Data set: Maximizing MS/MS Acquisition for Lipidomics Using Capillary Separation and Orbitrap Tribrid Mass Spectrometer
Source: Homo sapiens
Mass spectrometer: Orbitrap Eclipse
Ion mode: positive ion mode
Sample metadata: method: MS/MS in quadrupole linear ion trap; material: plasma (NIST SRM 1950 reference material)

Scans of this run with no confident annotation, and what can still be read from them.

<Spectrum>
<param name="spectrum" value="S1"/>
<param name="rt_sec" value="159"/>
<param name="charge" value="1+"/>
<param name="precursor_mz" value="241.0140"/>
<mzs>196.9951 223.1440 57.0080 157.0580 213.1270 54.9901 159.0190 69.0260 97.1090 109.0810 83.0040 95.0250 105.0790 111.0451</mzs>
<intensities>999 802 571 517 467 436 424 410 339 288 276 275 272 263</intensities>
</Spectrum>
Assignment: Unassigned.

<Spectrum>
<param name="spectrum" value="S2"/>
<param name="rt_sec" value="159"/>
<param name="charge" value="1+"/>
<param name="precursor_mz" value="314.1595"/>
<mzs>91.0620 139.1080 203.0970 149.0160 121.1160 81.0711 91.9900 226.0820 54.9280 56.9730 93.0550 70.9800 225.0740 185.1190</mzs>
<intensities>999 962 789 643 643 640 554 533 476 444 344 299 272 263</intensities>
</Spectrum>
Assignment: Tentative composition C15H24NO6+. Some main peaks are unassigned, so the spectrum may be mixed.

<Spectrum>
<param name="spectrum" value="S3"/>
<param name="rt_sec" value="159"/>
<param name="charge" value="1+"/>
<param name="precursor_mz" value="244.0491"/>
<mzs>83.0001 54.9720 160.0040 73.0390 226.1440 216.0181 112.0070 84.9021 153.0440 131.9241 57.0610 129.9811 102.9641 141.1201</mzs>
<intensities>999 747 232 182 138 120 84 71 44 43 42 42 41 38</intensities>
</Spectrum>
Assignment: Precursor loses C2H4 to 216.0181.
